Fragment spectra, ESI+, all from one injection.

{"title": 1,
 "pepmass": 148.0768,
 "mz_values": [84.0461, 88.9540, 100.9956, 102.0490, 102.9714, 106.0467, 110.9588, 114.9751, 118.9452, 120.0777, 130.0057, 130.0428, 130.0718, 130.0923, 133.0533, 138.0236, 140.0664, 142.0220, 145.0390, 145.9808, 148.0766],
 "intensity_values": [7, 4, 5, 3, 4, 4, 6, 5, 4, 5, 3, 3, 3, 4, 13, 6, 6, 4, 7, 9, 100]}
Best ion formula, uncertain: C9H10NO+. This scan alone may not settle the call. RT = 60 s

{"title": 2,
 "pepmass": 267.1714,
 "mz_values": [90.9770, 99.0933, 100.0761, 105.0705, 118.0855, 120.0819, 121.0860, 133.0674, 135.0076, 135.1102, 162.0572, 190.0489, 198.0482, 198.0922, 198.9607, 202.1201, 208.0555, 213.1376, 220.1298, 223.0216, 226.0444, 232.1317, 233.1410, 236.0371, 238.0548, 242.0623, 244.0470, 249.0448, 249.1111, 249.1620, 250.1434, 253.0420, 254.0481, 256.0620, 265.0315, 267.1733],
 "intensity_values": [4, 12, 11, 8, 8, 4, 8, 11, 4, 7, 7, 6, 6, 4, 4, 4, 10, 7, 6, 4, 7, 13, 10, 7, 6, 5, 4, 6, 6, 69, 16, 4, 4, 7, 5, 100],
 "annotation": ["", "C5H11N2+", "C5H10NO+", "C8H9+", "", "C8H10N+", "C5H13O3+", "", "", "", "", "", "", "", "", "", "", "", "", "", "", "", "", "", "", "", "", "", "", "C14H21N2O2+", "C14H20NO3+", "", "", "", "", "C14H23N2O3+ (precursor)"]}
Best ion formula, uncertain: C14H23N2O3+. RT = 97 s

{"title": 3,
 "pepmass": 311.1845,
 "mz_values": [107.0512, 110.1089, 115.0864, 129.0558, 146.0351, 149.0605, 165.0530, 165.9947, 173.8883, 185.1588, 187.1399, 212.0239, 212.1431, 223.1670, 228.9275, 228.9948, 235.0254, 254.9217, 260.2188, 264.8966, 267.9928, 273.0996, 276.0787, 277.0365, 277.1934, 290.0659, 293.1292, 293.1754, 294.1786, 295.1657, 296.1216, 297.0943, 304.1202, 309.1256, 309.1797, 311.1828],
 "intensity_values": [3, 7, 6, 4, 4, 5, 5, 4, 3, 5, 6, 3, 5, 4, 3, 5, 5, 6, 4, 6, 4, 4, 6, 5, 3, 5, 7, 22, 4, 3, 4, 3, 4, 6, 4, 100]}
Precursor loses H2O to 293.1754. Low-mass fragments fit 115.0864 C5H11N2O+. No confident formula. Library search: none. RT = 144 s

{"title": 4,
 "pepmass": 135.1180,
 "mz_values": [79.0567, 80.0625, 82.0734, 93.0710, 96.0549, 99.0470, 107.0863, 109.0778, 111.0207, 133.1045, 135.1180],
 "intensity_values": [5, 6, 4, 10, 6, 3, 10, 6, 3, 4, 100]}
Best ion formula, uncertain: C10H15+. RT = 148 s

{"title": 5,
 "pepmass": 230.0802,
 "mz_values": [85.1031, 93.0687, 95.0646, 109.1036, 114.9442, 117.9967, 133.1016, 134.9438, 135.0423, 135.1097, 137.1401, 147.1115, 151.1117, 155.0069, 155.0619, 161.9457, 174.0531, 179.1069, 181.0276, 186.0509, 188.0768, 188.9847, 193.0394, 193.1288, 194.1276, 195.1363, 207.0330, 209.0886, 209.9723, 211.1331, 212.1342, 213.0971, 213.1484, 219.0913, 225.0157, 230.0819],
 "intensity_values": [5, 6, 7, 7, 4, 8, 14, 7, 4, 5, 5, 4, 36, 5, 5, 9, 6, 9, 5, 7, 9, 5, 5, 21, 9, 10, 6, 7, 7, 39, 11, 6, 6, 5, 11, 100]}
Best ion formula, uncertain: C11H13NNaO3+. This ion alone may not settle the call. Some main peaks are unassigned, so the spectrum may be mixed. RT = 149 s

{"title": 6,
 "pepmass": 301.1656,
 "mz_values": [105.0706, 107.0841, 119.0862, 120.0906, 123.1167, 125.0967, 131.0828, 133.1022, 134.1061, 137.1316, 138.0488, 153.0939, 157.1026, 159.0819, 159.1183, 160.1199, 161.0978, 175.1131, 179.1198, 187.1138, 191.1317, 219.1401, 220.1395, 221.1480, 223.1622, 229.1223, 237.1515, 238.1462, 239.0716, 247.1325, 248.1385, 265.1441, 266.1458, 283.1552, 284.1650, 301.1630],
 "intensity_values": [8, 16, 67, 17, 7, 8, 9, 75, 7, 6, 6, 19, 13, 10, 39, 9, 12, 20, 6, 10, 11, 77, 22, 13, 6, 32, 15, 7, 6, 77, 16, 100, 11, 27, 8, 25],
 "annotation": ["C8H9+", "", "C9H11+", "", "C9H15+", "C8H13O+", "", "C10H13+", "", "", "", "", "C12H13+", "C11H11O+", "C12H15+", "", "C11H13O+", "C12H15O+", "", "C13H15O+", "", "C14H19O2+", "", "", "", "C15H17O2+", "C14H21O3+", "", "", "C15H19O3+", "", "C15H21O4+", "", "C15H23O5+", "", "C15H25O6+ (precursor)"]}
Best ion formula, uncertain: C15H25O6+. RT = 152 s

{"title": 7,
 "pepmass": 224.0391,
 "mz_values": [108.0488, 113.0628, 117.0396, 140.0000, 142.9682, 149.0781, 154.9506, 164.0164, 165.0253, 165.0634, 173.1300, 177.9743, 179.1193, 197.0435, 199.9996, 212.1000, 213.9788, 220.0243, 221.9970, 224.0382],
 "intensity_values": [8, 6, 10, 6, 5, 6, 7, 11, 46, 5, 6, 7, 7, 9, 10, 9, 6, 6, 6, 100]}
Ranked ion formulas (unconfirmed): C10H10NO3S+, score 0.10. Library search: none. RT = 154 s

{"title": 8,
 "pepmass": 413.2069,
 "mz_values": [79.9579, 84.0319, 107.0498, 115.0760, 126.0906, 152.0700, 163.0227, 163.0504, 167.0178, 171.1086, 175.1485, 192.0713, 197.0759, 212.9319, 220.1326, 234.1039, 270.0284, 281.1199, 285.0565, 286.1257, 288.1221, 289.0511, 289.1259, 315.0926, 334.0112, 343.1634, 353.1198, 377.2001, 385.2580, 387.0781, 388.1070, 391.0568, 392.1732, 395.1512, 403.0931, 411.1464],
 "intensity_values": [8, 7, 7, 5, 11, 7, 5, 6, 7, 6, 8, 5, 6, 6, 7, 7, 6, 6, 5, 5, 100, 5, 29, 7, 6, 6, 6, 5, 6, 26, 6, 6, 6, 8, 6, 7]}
Best ion formula, uncertain: C23H29N2O5+. This scan alone may not settle the call. RT = 180 s

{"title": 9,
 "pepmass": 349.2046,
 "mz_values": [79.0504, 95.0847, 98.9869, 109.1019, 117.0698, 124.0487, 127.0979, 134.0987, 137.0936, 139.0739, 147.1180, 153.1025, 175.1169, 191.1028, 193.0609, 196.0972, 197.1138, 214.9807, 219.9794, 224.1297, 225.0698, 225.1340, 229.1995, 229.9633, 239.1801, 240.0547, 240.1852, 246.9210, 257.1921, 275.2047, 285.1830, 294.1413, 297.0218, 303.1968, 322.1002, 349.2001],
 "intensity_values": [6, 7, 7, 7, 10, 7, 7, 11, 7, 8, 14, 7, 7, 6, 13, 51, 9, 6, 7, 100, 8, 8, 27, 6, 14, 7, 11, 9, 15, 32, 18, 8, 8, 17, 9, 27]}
Precursor loses C2H2O3 to 275.2047. Low-mass fragments fit 147.1180 C11H15+, 109.1019 C8H13+. No confident formula. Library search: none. RT = 224 s

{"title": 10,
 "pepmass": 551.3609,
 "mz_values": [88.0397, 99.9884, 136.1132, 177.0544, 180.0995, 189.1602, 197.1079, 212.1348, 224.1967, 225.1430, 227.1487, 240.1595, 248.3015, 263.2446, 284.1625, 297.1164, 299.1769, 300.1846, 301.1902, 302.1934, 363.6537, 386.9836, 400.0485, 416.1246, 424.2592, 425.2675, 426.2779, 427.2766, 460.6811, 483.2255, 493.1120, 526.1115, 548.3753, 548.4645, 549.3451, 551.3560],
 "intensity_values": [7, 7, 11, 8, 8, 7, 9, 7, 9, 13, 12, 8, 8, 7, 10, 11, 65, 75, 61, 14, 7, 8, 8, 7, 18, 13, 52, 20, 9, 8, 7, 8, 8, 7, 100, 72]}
Low-mass fragments fit 136.1132 C9H14N+, 88.0397 C3H6NO2+. No confident formula. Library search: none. RT = 242 s

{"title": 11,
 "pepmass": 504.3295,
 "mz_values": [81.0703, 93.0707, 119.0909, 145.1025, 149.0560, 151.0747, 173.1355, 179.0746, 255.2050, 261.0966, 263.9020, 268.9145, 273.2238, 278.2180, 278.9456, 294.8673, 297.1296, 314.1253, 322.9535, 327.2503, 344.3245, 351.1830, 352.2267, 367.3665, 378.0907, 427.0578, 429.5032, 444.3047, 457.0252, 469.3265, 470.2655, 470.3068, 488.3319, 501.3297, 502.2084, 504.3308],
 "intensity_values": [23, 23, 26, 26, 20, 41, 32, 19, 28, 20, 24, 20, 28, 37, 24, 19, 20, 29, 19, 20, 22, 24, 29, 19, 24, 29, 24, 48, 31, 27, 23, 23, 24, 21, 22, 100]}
Best ion formula, uncertain: C29H46NO6+. This scan alone may not settle the call. Some main peaks are unassigned, so the spectrum may be mixed. RT = 253 s

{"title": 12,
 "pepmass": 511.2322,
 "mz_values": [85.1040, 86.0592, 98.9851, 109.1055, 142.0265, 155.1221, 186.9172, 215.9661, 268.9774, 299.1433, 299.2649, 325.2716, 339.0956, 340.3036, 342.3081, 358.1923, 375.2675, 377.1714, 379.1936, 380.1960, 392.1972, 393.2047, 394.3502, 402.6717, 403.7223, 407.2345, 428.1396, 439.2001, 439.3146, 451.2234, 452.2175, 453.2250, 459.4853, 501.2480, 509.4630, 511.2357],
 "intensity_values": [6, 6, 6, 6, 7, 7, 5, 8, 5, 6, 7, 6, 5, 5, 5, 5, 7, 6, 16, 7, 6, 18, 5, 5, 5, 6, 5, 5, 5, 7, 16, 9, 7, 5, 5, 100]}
Precursor loses C5H8O4 to 379.1936. Low-mass fragments fit 86.0592 C4H8NO+. No confident formula. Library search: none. RT = 360 s

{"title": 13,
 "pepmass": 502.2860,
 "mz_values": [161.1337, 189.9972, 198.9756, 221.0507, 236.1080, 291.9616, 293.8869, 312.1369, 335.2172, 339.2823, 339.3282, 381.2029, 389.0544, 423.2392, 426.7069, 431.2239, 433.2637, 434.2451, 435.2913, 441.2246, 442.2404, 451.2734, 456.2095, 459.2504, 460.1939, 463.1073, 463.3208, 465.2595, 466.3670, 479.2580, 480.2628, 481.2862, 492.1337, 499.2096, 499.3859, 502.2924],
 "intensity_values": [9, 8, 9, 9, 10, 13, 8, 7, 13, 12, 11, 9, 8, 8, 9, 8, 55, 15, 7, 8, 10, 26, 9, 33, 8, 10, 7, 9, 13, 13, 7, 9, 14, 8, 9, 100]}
Low-mass fragments fit 161.1337 C12H17+. No confident formula. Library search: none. RT = 363 s

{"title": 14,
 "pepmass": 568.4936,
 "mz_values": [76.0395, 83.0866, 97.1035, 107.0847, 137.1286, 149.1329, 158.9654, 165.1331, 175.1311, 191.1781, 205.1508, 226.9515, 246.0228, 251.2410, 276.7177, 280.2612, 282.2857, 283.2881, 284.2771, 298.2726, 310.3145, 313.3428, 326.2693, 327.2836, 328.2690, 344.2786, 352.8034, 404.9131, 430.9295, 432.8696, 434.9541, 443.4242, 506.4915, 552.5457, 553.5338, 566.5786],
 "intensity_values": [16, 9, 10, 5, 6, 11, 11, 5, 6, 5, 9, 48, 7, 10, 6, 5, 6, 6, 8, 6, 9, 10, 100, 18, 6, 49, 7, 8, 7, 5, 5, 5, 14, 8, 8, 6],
 "annotation": ["C2H6NO2+", "C6H11+", "", "", "", "C11H17+", "", "", "", "", "", "", "", "", "", "", "", "", "", "", "C20H40NO+", "", "C19H36NO3+", "", "", "C19H38NO4+", "", "", "", "", "", "C31H55O+", "", "", "", ""]}
Best ion formula, uncertain: C34H66NO5+. RT = 579 s.
Ranked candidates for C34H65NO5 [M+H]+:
- CC(C)CCCCCCCCCCCC(=O)OC(CCCCCCCCCCCC(C)C)CC(=O)NCC(=O)O: 0.14
- 3-[6-(decanoylamino)hexanoyloxy]octadecanoic acid, CCCCCCCCCCCCCCCC(CC(=O)O)OC(=O)CCCCCNC(=O)CCCCCCCCC: 0.04
- something else: 0.82

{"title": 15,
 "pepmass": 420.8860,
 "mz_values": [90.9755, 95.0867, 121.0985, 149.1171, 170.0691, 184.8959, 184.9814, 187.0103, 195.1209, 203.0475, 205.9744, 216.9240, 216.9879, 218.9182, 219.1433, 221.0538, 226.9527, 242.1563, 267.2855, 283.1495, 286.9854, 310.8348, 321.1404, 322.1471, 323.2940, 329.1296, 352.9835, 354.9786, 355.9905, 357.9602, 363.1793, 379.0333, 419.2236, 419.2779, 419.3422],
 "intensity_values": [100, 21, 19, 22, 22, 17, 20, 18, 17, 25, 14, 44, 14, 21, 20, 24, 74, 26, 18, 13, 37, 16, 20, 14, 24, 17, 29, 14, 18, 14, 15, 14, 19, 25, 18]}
Low-mass fragments fit 149.1171 C7H17O3+, 95.0867 C7H11+. No confident formula. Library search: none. RT = 593 s

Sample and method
Species: Homo sapiens
Instrument: impact
Study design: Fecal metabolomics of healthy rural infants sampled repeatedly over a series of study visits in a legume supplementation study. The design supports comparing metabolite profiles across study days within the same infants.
Sample: method: C18 reverse phase, ESI positive, Maxis Impact HD; extract: ethanol-water (9:1); clinical group: healthy; time: day 18; material: feces
Title: Malawi Legume Study
Repository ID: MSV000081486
